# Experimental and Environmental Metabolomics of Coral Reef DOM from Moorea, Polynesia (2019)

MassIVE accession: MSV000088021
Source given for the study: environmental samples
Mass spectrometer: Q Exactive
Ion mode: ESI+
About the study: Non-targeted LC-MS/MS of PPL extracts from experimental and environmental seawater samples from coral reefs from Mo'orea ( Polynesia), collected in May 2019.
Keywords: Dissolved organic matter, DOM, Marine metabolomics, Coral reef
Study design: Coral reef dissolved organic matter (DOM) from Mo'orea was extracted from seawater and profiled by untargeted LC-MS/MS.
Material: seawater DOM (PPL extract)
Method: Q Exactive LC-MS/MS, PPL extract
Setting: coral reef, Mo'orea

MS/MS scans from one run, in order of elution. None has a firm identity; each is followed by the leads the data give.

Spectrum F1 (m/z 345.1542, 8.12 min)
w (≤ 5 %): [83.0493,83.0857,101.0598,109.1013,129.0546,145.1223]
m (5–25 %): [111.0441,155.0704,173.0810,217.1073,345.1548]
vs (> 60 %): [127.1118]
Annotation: C16H25O8+; most likely C16H24O8 as [M+H]+. No structure assigned. Estimated probability 0.80.
Chance of each structure for C16H24O8 [M+H]+: 1,4,11,14-tetraoxacycloicosane-5,10,15,20-tetrone, O=C1CCCCC(=O)OCCOC(=O)CCCCC(=O)OCCO1, p=29% | other, p=71%
Peaks: 345.1548 precursor | 217.1073 C10H17O5+ | 173.0810 C8H13O4+ | 155.0704 C8H11O3+ | 127.1118 C8H15O+ | 111.0441 C6H7O2+

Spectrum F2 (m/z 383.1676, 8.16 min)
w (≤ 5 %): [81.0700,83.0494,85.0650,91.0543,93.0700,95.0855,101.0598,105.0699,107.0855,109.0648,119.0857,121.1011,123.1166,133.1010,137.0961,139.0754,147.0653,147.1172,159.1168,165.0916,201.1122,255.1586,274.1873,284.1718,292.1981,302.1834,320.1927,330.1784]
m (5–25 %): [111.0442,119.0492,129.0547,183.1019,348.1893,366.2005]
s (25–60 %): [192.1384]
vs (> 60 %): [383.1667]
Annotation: The ion is C17H28NaO8+. This ion alone may not settle the call.

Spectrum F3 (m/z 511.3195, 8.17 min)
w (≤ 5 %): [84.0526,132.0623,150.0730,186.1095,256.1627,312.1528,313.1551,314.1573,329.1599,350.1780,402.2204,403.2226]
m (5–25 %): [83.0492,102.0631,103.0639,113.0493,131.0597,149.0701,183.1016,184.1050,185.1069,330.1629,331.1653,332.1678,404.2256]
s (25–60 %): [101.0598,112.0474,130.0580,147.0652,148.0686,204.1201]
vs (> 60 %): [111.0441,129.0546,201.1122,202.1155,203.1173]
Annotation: Fragments with one fitting formula: 147.0652 C6H11O4+, 111.0441 C6H7O2+, 101.0598 C5H9O2+, 83.0492 C5H7O+.

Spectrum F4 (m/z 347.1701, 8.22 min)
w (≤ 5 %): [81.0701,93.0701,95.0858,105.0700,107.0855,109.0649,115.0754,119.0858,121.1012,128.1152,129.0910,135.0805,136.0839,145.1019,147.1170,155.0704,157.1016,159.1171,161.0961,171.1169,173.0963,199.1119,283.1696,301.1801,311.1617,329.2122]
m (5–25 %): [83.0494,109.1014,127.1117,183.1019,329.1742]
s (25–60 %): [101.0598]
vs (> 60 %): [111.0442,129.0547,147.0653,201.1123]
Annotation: C16H27O8+; most likely C16H26O8 as [M+H]+. No structure assigned. Estimated probability 0.90.
Chance of each structure for C16H26O8 [M+H]+: 6-[4-(5-carboxypentanoyloxy)butoxy]-6-oxohexanoic acid, O=C(O)CCCCC(=O)OCCCCOC(=O)CCCCC(=O)O, p=41% | 6-[3-(5-carboxypentanoyloxy)butoxy]-6-oxohexanoic acid, CC(CCOC(=O)CCCCC(=O)O)OC(=O)CCCCC(=O)O, p=15% | CC(COC(=O)CCCCC(=O)O)COC(=O)CCCCC(=O)O, p=5% | other, p=39%
Peaks: 201.1123 C10H17O4+ | 183.1019 C10H15O3+ | 147.0653 C6H11O4+ | 135.0805 C9H11O+ | 127.1117 C8H15O+ | 111.0442 C6H7O2+ | 109.1014 C8H13+ | 107.0855 C8H11+ | 101.0598 C5H9O2+ | 83.0494 C5H7O+

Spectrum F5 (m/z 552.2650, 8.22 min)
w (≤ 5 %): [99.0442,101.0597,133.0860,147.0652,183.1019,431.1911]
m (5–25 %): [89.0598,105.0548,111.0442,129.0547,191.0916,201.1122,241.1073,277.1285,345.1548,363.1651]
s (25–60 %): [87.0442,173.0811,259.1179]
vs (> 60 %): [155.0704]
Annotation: Likely CC(O)CC(=O)OC(C)CC(=O)OC(C)CC(=O)OC(C)CC(=O)OC(C)CC(=O)OC(C)CC(=O)O (C24H38O13, [M+NH4]+). Likely class: Carboxylic acids and derivatives. Estimated probability 0.76.
Chance of each structure for C24H38O13 [M+NH4]+: CC(O)CC(=O)OC(C)CC(=O)OC(C)CC(=O)OC(C)CC(=O)OC(C)CC(=O)OC(C)CC(=O)O, p=76% | other, p=24%
Peaks: 363.1651 C16H27O9+ | 345.1548 C16H25O8+ | 277.1285 C12H21O7+ | 259.1179 C12H19O6+ | 241.1073 C12H17O5+ | 201.1122 C10H17O4+ | 191.0916 C8H15O5+ | 173.0811 C8H13O4+ | 155.0704 C8H11O3+ | 147.0652 C6H11O4+ (*CC(=O)OC(C)CC(=O)O) | 111.0442 C6H7O2+ | 105.0548 C4H9O3+ | 99.0442 C5H7O2+ | 89.0598 C4H9O2+ | 87.0442 C4H7O2+

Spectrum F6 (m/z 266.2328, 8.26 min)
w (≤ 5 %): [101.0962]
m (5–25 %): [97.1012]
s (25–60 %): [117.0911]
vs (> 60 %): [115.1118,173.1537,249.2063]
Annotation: Likely Tri(propylene glycol) butyl ether, CCCCOCC(C)OCC(C)OCC(C)O (C13H28O4, [M+NH4]+). Likely class: Organooxygen compounds. Estimated probability 0.71.
Chance of each structure for C13H28O4 [M+NH4]+: Tri(propylene glycol) butyl ether, CCCCOCC(C)OCC(C)OCC(C)O, p=71% | 3-[3-(3-butoxypropoxy)propoxy]propan-1-ol, CCCCOCCCOCCCOCCCO, p=8% | other, p=21%
Peaks: 249.2063 C13H29O4+ | 173.1537 C10H21O2+ (*C(C)COC(C)COCCCC) | 117.0911 C6H13O2+ (*CC(C)OCC(C)O) | 115.1118 C7H15O+ (*C(C)COCCCC) | 101.0962 C6H13O+ | 97.1012 C7H13+

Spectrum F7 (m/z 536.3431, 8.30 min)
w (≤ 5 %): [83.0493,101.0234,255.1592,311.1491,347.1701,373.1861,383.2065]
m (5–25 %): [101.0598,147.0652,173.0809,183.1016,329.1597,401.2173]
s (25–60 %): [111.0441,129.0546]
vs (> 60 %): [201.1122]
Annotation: C26H50NO10+; most likely C26H46O10 as [M+NH4]+. No structure assigned. Estimated probability 0.84.
Peaks: 255.1592 C14H23O4+ | 201.1122 C10H17O4+ | 183.1016 C10H15O3+ | 173.0809 C8H13O4+ | 147.0652 C6H11O4+ | 111.0441 C6H7O2+ | 101.0598 C5H9O2+

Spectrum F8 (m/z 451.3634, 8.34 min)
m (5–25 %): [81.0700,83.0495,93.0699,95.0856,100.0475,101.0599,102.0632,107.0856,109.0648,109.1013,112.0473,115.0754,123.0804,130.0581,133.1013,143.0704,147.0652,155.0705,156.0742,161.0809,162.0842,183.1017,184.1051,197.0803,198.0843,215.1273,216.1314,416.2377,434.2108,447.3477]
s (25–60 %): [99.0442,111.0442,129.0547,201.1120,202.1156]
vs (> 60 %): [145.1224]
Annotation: Best ion formula, uncertain: C24H51O7+. This scan alone may not settle the call. Estimated probability 0.79.
Peaks: 215.1273 C11H19O4+ | 201.1120 C10H17O4+ | 183.1017 C10H15O3+ | 161.0809 C7H13O4+ | 155.0705 C8H11O3+ | 147.0652 C6H11O4+ | 145.1224 C8H17O2+ | 143.0704 C7H11O3+ | 133.1013 C10H13+ | 123.0804 C8H11O+ | 115.0754 C6H11O2+ | 111.0442 C6H7O2+ | 109.1013 C8H13+ | 109.0648 C7H9O+ | 107.0856 C8H11+ | 101.0599 C5H9O2+ | 99.0442 C5H7O2+ | 95.0856 C7H11+ | 93.0699 C7H9+ | 83.0495 C5H7O+ | 81.0700 C6H9+

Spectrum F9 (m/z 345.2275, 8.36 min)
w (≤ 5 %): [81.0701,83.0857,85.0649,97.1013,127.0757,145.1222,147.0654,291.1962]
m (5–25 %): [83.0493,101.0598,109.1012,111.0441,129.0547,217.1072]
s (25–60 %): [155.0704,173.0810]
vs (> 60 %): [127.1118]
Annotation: Best ion formula, uncertain: C18H33O6+. Estimated probability 0.84.
Peaks: 217.1072 C10H17O5+ | 173.0810 C8H13O4+ | 155.0704 C8H11O3+ | 127.1118 C8H15O+ | 111.0441 C6H7O2+ | 109.1012 C8H13+ | 101.0598 C5H9O2+ | 83.0493 C5H7O+

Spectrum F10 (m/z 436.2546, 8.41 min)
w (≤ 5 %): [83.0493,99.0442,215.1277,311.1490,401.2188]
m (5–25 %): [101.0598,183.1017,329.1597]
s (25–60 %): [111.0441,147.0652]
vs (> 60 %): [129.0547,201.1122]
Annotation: [M+NH4]+ of C20H34O9; best candidate, uncertain: (AA-BD)2 linear, O=C(O)CCCCC(=O)OCCCCOC(=O)CCCCC(=O)OCCCCO. Likely class: Hydroxy acids and derivatives. Estimated probability 0.63.
Chance of each structure for C20H34O9 [M+NH4]+: (AA-BD)2 linear, O=C(O)CCCCC(=O)OCCCCOC(=O)CCCCC(=O)OCCCCO, p=63% | other, p=37%
Peaks: 201.1122 C10H17O4+ | 183.1017 C10H15O3+ | 147.0652 C6H11O4+ | 111.0441 C6H7O2+ | 101.0598 C5H9O2+ | 99.0442 C5H7O2+ | 83.0493 C5H7O+

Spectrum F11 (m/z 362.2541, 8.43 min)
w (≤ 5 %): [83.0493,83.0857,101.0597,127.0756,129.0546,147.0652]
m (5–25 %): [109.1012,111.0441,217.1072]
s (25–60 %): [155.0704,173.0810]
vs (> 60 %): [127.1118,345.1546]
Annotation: C18H36NO6+; most likely C18H32O6 as [M+NH4]+. No structure assigned. This scan alone may not settle the call. Estimated probability 0.81.
Peaks: 217.1072 C10H17O5+ | 173.0810 C8H13O4+ | 155.0704 C8H11O3+ | 127.1118 C8H15O+ | 111.0441 C6H7O2+ | 109.1012 C8H13+

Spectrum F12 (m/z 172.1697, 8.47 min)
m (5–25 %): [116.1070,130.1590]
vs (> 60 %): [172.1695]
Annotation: C10H22NO+; most likely C10H21NO as [M+H]+. No structure assigned. Likely class: Carboxylic acids and derivatives. Estimated probability 0.99.
Chance of each structure for C10H21NO [M+H]+: N,N-Dibutylacetamide, CCCCN(CCCC)C(C)=O, p=39% | other, p=61%
Peaks: 172.1695 precursor | 130.1590 C8H20N+ | 116.1070 C6H14NO+

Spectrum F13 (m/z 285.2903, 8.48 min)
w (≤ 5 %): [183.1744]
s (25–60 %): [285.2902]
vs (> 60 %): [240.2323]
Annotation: [M+H]+ of C17H36N2O; probably N-[3-(Dimethylamino)propyl]dodecanamide, CCCCCCCCCCCC(=O)NCCCN(C)C or a near isomer. Likely class: Fatty Acyls. Estimated probability 0.89.
Chance of each structure for C17H36N2O [M+H]+: N-[3-(Dimethylamino)propyl]dodecanamide, CCCCCCCCCCCC(=O)NCCCN(C)C, p=89% | other, p=11%
Peaks: 285.2902 precursor | 240.2323 C15H30NO+

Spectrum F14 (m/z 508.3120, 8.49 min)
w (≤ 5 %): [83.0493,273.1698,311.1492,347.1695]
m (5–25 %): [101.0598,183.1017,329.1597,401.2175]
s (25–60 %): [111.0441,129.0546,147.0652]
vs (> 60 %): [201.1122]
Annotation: Likely O=C(CCCCC(=O)OCCCCOC(=O)CCCCC(=O)OCCCCO)OCCCCO (C24H42O10, [M+NH4]+). Likely class: Carboxylic acids and derivatives. Estimated probability 0.78.
Chance of each structure for C24H42O10 [M+NH4]+: O=C(CCCCC(=O)OCCCCOC(=O)CCCCC(=O)OCCCCO)OCCCCO, p=78% | other, p=22%
Peaks: 273.1698 C14H25O5+ (*CCCCOC(=O)CCCCC(=O)OCCCCO) | 201.1122 C10H17O4+ (*C(=O)CCCCC(=O)OCCCCO) | 183.1017 C10H15O3+ | 147.0652 C6H11O4+ | 111.0441 C6H7O2+ | 101.0598 C5H9O2+ | 83.0493 C5H7O+

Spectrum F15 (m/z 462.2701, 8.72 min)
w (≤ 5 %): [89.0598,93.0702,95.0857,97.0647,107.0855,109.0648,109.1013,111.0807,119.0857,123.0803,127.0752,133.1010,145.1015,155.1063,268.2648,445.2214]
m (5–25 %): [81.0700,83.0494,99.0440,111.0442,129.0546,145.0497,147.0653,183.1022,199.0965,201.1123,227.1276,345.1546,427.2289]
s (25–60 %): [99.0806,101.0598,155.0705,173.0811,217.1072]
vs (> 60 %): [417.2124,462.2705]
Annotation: C22H40NO9+; most likely C22H36O9 as [M+NH4]+. No structure assigned. This scan alone may not settle the call. Estimated probability 0.76.
Peaks: 462.2705 precursor | 417.2124 C20H33O9+ | 345.1546 C16H25O8+ | 227.1276 C12H19O4+ | 217.1072 C10H17O5+ | 201.1123 C10H17O4+ | 199.0965 C10H15O4+ | 183.1022 C10H15O3+ | 173.0811 C8H13O4+ | 155.0705 C8H11O3+ | 147.0653 C6H11O4+ | 145.0497 C6H9O4+ | 111.0442 C6H7O2+ | 107.0855 C8H11+ | 101.0598 C5H9O2+ | 99.0806 C6H11O+ | 99.0440 C5H7O2+ | 83.0494 C5H7O+ | 81.0700 C6H9+

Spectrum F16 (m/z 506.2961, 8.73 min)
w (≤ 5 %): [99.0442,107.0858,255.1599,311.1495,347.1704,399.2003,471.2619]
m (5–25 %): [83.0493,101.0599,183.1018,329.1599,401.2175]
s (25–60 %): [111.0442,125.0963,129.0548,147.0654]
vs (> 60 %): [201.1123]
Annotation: C24H44NO10+; most likely C24H40O10 as [M+NH4]+. No structure assigned. Estimated probability 0.85.
Peaks: 401.2175 C20H33O8+ | 329.1599 C16H25O7+ | 201.1123 C10H17O4+ | 183.1018 C10H15O3+ | 147.0654 C6H11O4+ | 125.0963 C8H13O+ | 111.0442 C6H7O2+ | 101.0599 C5H9O2+ | 83.0493 C5H7O+
